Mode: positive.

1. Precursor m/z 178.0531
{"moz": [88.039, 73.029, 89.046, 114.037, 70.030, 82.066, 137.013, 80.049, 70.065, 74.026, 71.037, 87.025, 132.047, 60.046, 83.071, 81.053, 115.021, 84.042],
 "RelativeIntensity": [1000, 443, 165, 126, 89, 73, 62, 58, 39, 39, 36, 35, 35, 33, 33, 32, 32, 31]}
Tentatively S-(1-Propenyl)-cysteine sulfoxide, CC=C[S+]([O-])CC(N)C(=O)O (C6H11NO3S, [M+H]+). Estimated probability 0.53. RT 19 s.
Peak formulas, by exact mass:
  73.029: C3H5O2+
  80.049: C5H6N+
  82.066: C5H8N+
  88.039: C3H6NO2+
  114.037: C5H8NS+
Candidates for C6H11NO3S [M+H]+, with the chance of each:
  S-(1-Propenyl)-cysteine sulfoxide, CC=C[S+]([O-])CC(N)C(=O)O, p=0.53
  something else, p=0.47

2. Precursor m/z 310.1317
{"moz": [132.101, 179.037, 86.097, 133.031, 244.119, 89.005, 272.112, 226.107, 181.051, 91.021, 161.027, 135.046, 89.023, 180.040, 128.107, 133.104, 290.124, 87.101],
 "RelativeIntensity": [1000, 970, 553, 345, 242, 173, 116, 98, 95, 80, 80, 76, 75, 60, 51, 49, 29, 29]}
Tentative composition C12H24NO6S+. Class: Carboxylic acids and derivatives. Estimated probability 0.53. RT 26 s.
Peak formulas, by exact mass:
  86.097: C5H12N+
  89.005: C3H5OS+
  89.023: C3H5O3+
  91.021: C3H7OS+
  128.107: C7H14NO+
  132.101: C6H14NO2+
  133.031: C5H9O2S+
  161.027: C6H9O3S+
  179.037: C6H11O4S+
  226.107: C11H16NO4+

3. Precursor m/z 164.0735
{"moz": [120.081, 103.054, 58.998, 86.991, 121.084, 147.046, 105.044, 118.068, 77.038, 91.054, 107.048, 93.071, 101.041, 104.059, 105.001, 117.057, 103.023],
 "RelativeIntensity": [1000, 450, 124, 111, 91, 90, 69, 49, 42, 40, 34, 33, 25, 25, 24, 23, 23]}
Not annotated. RT 30 s.

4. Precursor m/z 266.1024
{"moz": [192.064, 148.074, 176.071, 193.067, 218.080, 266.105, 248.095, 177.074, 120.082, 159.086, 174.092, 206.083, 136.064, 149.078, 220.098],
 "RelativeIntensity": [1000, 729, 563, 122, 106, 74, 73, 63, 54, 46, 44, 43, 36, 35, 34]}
Tentative composition C13H16NO5+. Estimated probability 0.88. RT 50 s.
Peak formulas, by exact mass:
  174.092: C11H12NO+
  176.071: C10H10NO2+
  192.064: C10H10NO3+
  218.080: C12H12NO3+

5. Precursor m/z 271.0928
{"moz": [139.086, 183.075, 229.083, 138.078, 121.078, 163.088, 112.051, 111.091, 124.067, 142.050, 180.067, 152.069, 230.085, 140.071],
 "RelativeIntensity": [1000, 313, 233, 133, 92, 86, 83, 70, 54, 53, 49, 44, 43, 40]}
Mass differences fit C2H2O to 229.083. Fragments with one fitting formula: 142.050 C6H8NO3+. RT 96 s.

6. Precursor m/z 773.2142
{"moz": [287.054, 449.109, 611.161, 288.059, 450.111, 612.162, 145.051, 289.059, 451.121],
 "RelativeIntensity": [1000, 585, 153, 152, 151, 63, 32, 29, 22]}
Mass differences fit C6H10O5 to 611.161, C12H20O10 to 449.109. RT 175 s.

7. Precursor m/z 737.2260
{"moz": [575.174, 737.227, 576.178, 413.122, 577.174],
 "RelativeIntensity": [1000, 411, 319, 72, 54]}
C32H42NaO18+; most likely C32H42O18 as [M+Na]+. No structure assigned. Estimated probability 0.81. RT 183 s.
Peak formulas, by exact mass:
  413.122: C22H21O8+
  737.227: C32H42NaO18+ (precursor)

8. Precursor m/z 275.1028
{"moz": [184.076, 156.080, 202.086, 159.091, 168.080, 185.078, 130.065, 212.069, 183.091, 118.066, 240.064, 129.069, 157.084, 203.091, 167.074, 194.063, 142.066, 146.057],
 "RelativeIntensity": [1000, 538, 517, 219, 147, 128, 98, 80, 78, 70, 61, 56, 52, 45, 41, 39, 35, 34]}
Candidate ion formulas, none certain: C14H15N2O4+ 0.89. If right, neutral C14H14N2O4, [M+H]+. If C14H15N2O4+: peaks explained: 240.064 C14H10NO3+, 202.086 C12H12NO2+, 184.076 C12H10NO+, 183.091 C12H11N2+, 168.080 C12H10N+, 159.091 C10H11N2+, 156.080 C11H10N+, 130.065 C9H8N+, 129.069 C10H9+, 118.066 C8H8N+. RT 185 s.

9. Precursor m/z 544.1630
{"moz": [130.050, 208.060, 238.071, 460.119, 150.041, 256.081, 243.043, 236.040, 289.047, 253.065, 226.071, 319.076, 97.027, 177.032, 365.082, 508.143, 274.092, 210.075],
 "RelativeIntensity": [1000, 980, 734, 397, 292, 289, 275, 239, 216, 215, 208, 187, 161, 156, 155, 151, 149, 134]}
Fragments with one fitting formula: 130.050 C5H8NO3+. RT 198 s.

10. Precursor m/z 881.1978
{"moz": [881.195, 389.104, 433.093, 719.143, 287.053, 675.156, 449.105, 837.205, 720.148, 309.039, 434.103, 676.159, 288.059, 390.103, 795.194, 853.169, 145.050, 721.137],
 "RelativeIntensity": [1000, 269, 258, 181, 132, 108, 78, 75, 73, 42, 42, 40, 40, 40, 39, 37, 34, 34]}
C36H42NaO24+; most likely C36H42O24 as [M+Na]+. No structure assigned. This ion alone may not settle the call. Estimated probability 0.84. RT 207 s.
Peak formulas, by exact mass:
  145.050: C6H9O4+
  309.039: C17H9O6+
  389.104: C14H22NaO11+
  795.194: C33H40NaO21+
  837.205: C35H42NaO22+
  881.195: C36H42NaO24+ (precursor)

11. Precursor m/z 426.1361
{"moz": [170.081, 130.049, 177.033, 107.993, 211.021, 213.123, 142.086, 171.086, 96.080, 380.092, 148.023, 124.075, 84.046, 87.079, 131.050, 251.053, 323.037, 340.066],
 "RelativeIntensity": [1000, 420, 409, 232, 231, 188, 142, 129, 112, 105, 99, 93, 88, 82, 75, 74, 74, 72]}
Fragments with one fitting formula: 170.081 C8H12NO3+, 130.049 C5H8NO3+, 96.080 C6H10N+. RT 219 s.

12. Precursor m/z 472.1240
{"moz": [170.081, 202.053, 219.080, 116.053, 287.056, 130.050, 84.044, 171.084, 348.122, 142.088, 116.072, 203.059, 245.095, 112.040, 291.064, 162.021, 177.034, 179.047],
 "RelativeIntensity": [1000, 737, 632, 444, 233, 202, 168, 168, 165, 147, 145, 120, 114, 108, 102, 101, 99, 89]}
Fragments with one fitting formula: 170.081 C8H12NO3+, 130.050 C5H8NO3+, 112.040 C5H6NO2+, 84.044 C4H6NO+. RT 223 s.

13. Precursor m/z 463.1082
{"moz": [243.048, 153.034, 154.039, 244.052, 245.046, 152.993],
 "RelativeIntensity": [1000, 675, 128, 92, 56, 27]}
Candidate ion formulas, none certain: C22H24ClN2O5S+ 0.14. RT 227 s.

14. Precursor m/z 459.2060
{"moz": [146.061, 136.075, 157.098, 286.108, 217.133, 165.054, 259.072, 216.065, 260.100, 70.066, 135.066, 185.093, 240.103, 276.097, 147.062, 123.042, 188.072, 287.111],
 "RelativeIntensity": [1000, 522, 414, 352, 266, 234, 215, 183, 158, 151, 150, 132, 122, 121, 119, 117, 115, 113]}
Fragments with one fitting formula: 70.066 C4H8N+. RT 231 s.

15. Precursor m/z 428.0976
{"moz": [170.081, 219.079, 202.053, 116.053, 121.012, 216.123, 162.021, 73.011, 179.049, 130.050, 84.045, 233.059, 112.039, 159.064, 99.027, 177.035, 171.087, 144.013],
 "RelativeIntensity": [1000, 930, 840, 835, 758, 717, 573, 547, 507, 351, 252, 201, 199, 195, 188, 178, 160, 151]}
Fragments with one fitting formula: 170.081 C8H12NO3+, 130.050 C5H8NO3+, 112.039 C5H6NO2+. RT 234 s.

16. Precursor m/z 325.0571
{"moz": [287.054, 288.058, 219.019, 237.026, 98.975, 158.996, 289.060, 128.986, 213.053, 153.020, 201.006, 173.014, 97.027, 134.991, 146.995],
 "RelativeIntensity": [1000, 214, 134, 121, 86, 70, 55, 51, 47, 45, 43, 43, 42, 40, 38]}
Reads as metal adduct ion. Estimated probability 0.54. RT 238 s.

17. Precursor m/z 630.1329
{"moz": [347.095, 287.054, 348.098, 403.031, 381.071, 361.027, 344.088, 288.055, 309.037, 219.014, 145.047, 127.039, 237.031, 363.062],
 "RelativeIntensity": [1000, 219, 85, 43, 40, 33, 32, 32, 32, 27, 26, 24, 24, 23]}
Candidate ion formulas, none certain: C26H29KN3O13+ 0.12. RT 238 s.

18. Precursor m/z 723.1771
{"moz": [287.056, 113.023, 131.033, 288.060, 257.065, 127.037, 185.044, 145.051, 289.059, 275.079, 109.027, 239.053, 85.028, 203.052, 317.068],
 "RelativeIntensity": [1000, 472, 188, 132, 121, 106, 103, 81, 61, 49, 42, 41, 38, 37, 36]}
Tentative composition C32H35O19+. RT 252 s.

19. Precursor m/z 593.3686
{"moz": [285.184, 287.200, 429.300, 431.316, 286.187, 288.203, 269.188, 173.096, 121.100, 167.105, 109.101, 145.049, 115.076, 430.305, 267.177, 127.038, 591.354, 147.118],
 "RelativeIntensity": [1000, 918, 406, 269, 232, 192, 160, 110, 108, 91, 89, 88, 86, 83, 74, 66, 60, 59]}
Tentative composition C33H53O9+. Estimated probability 0.80. RT 254 s.
Peak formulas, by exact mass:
  109.101: C8H13+
  115.076: C6H11O2+
  121.100: C9H13+
  127.038: C6H7O3+
  145.049: C6H9O4+
  167.105: C10H15O2+
  173.096: C12H13O+
  285.184: C19H25O2+
  287.200: C19H27O2+
  429.300: C27H41O4+
  431.316: C27H43O4+

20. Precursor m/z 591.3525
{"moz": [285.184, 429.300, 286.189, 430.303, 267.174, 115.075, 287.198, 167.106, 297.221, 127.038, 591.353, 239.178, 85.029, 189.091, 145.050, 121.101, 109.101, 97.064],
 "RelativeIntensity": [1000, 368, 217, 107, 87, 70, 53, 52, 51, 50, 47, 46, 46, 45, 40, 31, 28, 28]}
C33H51O9+; most likely C33H50O9 as [M+H]+. No structure assigned. Class: Steroids and steroid derivatives. Estimated probability 0.85. RT 255 s.
Peak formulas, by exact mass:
  85.029: C4H5O2+
  115.075: C6H11O2+
  127.038: C6H7O3+
  145.050: C6H9O4+
  167.106: C10H15O2+
  189.091: C12H13O2+
  239.178: C18H23+
  267.174: C19H23O+
  285.184: C19H25O2+
  297.221: C21H29O+
  429.300: C27H41O4+
  591.353: C33H51O9+ (precursor)

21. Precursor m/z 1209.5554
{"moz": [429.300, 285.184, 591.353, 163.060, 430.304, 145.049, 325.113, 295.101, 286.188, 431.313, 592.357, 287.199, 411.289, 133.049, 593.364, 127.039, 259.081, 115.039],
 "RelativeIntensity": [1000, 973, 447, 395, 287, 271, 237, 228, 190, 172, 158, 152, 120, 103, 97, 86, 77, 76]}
Tentatively CC1CCC2(OC1)OC1CC3C4CC=C5CC(OC6OC(CO)C(OC7OC(CO)C(O)C(OC8OC(CO)C(O)C(O)C8O)C7OC7OC(CO)C(O)C(OC8OCC(O)C(O)C8O)C7O)C(O)C6O)CCC5(C)C4CC(=O)C3(C)C1C2C or a related isomer (C56H88O28, [M+H]+). Estimated probability 0.52. RT 257 s.
Peak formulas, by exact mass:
  115.039: C5H7O3+
  127.039: C6H7O3+
  133.049: C5H9O4+
  145.049: C6H9O4+
  163.060: C6H11O5+
  259.081: C11H15O7+
  285.184: C19H25O2+
  287.199: C19H27O2+
  295.101: C11H19O9+
  325.113: C12H21O10+
  411.289: C27H39O3+
  429.300: C27H41O4+
  431.313: C27H43O4+
Candidates, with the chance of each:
  CC1CCC2(OC1)OC1CC3C4CC=C5CC(OC6OC(CO)C(OC7OC(CO)C(O)C(OC8OC(CO)C(O)C(O)C8O)C7OC7OC(CO)C(O)C(OC8OCC(O)C(O)C8O)C7O)C(O)C6O)CCC5(C)C4CC(=O)C3(C)C1C2C as [M+H]+, p=0.08
  CC(CCC1(O)OC2CC3C4CC=C5CC(OC6OC(CO)C(OC7OC(CO)C(O)C(OC8OCC(O)C(O)C8O)C7OC7OC(CO)C(O)C(O)C7O)C(O)C6O)CCC5(C)C4CC(=O)C3(C)C2C1C)COC1OC(CO)C(O)C(O)C1O as [M+H-H2O]+, p=0.03
  something else, p=0.89

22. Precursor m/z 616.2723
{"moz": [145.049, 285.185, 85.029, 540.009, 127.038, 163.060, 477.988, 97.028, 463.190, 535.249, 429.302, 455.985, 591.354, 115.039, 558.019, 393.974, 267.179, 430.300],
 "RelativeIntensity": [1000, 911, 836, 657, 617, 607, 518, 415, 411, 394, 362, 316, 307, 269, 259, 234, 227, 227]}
Fragments with one fitting formula: 163.060 C6H11O5+, 115.039 C5H7O3+, 97.028 C5H5O2+. RT 258 s.

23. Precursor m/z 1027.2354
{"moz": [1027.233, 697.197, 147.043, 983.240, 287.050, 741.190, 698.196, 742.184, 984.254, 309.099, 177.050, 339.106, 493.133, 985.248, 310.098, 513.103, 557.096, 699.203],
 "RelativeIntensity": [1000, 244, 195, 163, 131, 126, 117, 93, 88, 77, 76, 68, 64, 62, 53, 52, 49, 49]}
C45H48NaO26+; most likely C45H48O26 as [M+Na]+. No structure assigned. This ion alone may not settle the call. Estimated probability 0.79. RT 267 s.
Peak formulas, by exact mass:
  147.043: C9H7O2+
  310.098: C22H14O2+•
  339.106: C16H19O8+
  493.133: C23H25O12+
  742.184: C37H35NaO15+•
  983.240: C44H48NaO24+
  1027.233: C45H48NaO26+ (precursor)

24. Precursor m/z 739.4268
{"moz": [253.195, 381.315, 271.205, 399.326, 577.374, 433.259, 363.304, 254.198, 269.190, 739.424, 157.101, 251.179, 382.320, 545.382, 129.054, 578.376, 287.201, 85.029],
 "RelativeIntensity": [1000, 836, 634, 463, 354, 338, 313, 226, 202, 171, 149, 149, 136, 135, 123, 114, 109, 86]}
Tentative composition C39H63O13+. Estimated probability 0.50. RT 269 s.
Peak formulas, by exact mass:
  85.029: C4H5O2+
  129.054: C6H9O3+
  157.101: C12H13+
  251.179: C19H23+
  253.195: C19H25+
  269.190: C19H25O+
  271.205: C19H27O+
  287.201: C19H27O2+
  363.304: C27H39+
  381.315: C27H41O+
  399.326: C27H43O2+
  433.259: C25H37O6+
  545.382: C33H53O6+
  577.374: C33H53O8+
  739.424: C39H63O13+ (precursor)
Candidates, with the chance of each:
  CC(CCC1(O)OC2CC3C4CC=C5CC(OC6OC(CO)C(O)C(O)C6O)CCC5(C)C4CCC3(C)C2C1C)COC1OC(CO)C(O)C(O)C1O as [M+H-H2O]+, p=0.06
  CC1=C(CCC(C)COC2OC(CO)C(O)C(O)C2O)OC2CC3C4CC=C5CC(OC6OC(CO)C(O)C(O)C6O)CCC5(C)C4CCC3(C)C12 as [M+H]+, p=0.04
  something else, p=0.90

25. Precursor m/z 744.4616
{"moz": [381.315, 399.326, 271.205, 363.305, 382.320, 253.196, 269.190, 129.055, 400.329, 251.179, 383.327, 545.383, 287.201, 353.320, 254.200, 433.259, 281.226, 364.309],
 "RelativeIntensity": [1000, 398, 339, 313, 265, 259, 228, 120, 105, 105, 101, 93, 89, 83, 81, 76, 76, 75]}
C39H67O13+; most likely C39H66O13 as [M+H]+. No structure assigned. Class: Steroids and steroid derivatives. What was isolated is the M+1 isotope of that ion. Estimated probability 0.76. RT 269 s.

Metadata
Source given for the study: food metagenome
MS platform: maXis
Preparation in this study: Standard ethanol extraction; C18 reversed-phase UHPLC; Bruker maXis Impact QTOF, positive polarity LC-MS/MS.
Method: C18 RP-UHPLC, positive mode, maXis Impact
Material: leek
Extract: ethanol
Data set: GFOP - Food - Plate20 fruit/veg
